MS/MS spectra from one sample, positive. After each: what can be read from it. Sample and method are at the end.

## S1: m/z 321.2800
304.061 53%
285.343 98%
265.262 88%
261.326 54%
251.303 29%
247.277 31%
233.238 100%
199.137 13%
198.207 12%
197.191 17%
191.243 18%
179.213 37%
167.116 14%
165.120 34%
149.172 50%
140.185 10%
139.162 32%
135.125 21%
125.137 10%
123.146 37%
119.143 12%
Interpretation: Composition C21H37O2+; not identified further. This scan alone may not settle the call. Some main peaks are unassigned, so the spectrum may be mixed. Retention time: 16.0 min.

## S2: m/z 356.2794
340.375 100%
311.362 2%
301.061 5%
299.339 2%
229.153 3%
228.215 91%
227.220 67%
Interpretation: Best ion formula, uncertain: C20H38NO4+. This scan alone may not settle the call. Retention time: 15.7 min.

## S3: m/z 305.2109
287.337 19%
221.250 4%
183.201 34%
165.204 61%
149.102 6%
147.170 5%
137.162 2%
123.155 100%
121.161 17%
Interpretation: Composition C19H29O3+; not identified further. This scan alone may not settle the call. Some main peaks are unassigned, so the spectrum may be mixed. Retention time: 15.9 min.

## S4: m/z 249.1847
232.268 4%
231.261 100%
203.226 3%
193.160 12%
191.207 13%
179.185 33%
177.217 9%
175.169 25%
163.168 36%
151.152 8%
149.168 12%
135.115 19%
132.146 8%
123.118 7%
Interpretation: Composition C16H25O2+; not identified further. This scan alone may not settle the call. Some main peaks are unassigned, so the spectrum may be mixed. Retention time: 15.7 min.

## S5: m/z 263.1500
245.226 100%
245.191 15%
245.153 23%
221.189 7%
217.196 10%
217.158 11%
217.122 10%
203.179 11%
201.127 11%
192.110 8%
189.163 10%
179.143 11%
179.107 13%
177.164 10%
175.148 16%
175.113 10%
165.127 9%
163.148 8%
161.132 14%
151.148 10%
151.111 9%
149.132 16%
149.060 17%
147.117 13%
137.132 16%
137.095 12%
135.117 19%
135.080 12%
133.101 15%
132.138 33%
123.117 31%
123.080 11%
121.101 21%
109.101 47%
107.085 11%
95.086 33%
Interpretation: Best ion formula, uncertain: C12H23O6+. The call may need more than this one scan. Confidence 0.59. Retention time: 16.0 min.

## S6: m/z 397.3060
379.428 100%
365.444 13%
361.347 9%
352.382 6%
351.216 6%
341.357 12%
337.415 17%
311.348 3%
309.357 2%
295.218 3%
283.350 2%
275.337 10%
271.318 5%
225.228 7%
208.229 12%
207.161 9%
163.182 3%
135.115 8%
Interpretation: Best ion formula, uncertain: C22H41N2O4+. This ion alone may not settle the call. Some main peaks are unassigned, so the spectrum may be mixed. Retention time: 16.1 min.

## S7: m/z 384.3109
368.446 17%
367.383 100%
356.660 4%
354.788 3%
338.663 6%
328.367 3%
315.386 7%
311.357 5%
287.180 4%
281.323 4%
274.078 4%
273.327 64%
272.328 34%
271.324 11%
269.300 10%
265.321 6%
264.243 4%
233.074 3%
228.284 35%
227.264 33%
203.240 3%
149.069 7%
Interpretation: Best ion formula, uncertain: C22H42NO4+. This scan alone may not settle the call. Some main peaks are unassigned, so the spectrum may be mixed. Retention time: 15.8 min.

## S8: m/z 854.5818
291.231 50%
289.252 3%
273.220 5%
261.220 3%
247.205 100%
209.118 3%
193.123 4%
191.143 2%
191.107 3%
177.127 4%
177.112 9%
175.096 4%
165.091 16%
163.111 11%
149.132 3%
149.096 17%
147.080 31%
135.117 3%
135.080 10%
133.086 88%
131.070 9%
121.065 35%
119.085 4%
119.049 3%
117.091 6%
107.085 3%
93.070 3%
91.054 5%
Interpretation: [M+NH4]+ of C43H80O15; a weak lead is CCCCCCCCCc1ccc(OCCOCCOCCOCCOCCOCCOCCOCCOCCOCCOCCOCCOCCOCCO)cc1 or something close to it. Class: Phenol ethers. Confidence 0.51. Retention time: 15.8 min.
Chance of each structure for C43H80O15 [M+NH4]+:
  CCCCCCCCCc1ccc(OCCOCCOCCOCCOCCOCCOCCOCCOCCOCCOCCOCCOCCOCCO)cc1, p=0.23
  CCC(C)CCC(CC)c1ccc(OCCOCCOCCOCCOCCOCCOCCOCCOCCOCCOCCOCCOCCOCCO)cc1, p=0.04
  CCCCCCC(C)(C)c1ccc(OCCOCCOCCOCCOCCOCCOCCOCCOCCOCCOCCOCCOCCOCCO)cc1, p=0.03
  none of these, p=0.70

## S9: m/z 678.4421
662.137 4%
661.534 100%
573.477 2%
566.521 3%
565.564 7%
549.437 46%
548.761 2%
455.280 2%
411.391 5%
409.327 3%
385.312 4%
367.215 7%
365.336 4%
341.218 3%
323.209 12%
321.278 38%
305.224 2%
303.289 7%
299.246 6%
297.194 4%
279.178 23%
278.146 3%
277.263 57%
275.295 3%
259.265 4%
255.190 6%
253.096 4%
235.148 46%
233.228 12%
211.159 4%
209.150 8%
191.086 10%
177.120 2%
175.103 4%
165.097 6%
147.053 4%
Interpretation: Ion C34H64NO12+, likely [M+NH4]+ of C34H60O12; structure open. This scan alone may not settle the call. Confidence 0.92. Retention time: 15.7 min.
Chance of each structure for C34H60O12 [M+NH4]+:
  CC(C)(C)CC(C)(C)c1ccc(OCCOCCOCCOCCOCCOCCOCCOCCOCCOCC(=O)O)cc1 (in silico), p=0.13
  CCCCCCCCc1ccc(OCCOCCOCCOCCOCCOCCOCCOCCOCCOCC(=O)O)cc1, p=0.13
  none of these, p=0.74

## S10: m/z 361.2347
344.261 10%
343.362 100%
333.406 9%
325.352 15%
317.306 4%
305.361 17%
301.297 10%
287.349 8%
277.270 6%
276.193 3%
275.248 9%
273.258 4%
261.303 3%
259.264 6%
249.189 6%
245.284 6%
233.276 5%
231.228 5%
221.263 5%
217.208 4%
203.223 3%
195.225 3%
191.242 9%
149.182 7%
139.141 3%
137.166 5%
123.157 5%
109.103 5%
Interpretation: Best ion formula, uncertain: C20H34NaO4+. This ion alone may not settle the call. Retention time: 16.1 min.

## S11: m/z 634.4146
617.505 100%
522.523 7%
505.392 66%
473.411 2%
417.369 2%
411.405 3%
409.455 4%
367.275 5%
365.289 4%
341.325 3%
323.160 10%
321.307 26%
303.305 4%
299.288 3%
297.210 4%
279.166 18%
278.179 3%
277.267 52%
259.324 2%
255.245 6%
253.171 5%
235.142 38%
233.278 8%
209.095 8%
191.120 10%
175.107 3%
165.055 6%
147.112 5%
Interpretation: Composition C32H60NO11+; not identified further. This scan alone may not settle the call. Some main peaks are unassigned, so the spectrum may be mixed. Retention time: 16.0 min.

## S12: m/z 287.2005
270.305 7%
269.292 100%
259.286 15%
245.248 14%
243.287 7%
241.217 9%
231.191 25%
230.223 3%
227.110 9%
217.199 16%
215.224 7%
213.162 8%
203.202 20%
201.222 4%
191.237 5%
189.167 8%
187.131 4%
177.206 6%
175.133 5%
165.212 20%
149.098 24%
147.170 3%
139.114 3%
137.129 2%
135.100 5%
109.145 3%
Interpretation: Composition C19H27O2+; not identified further. This scan alone may not settle the call. Some main peaks are unassigned, so the spectrum may be mixed. Retention time: 15.9 min.

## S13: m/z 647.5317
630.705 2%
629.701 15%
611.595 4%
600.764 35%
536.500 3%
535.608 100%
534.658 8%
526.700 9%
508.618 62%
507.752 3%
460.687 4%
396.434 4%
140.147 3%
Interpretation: Reads as inorganic or metal-containing ion. This scan alone may not settle the call. Confidence 0.77. Retention time: 16.1 min.

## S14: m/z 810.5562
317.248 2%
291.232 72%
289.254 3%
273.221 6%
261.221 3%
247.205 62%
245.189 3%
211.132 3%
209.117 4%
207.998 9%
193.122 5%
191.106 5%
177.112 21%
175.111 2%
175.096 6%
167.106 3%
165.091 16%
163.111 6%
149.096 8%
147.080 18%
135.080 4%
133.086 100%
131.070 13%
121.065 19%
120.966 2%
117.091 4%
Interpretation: [M+NH4]+ of C41H76O14; a weak lead is CCCCCCCCCc1ccc(OCCOCCOCCOCCOCCOCCOCCOCCOCCOCCOCCOCCOCCO)cc1 or something close to it. Class: Phenol ethers. Confidence 0.53. Retention time: 16.0 min.
Chance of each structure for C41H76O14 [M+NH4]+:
  CCCCCCCCCc1ccc(OCCOCCOCCOCCOCCOCCOCCOCCOCCOCCOCCOCCOCCO)cc1, p=0.38
  CCC(C)CCC(CC)c1ccc(OCCOCCOCCOCCOCCOCCOCCOCCOCCOCCOCCOCCOCCO)cc1, p=0.06
  CCCCCCC(C)(C)c1ccc(OCCOCCOCCOCCOCCOCCOCCOCCOCCOCCOCCOCCOCCO)cc1, p=0.05
  CCCCCC(C)(CC)c1ccc(OCCOCCOCCOCCOCCOCCOCCOCCOCCOCCOCCOCCOCCO)cc1, p=0.04
  none of these, p=0.47

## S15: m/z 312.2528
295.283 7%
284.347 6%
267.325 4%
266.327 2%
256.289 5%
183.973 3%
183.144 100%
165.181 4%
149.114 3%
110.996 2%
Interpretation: Best ion formula, uncertain: C18H34NO3+. This scan alone may not settle the call. Some main peaks are unassigned, so the spectrum may be mixed. Retention time: 16.0 min.

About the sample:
Organism: Homo sapiens
MS platform: LTQ Orbitrap Velos
Method: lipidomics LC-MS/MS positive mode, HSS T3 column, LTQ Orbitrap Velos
Time: 36 h
Treatment: icMERS-CoV infection
Material: primary human airway epithelial cells
Title: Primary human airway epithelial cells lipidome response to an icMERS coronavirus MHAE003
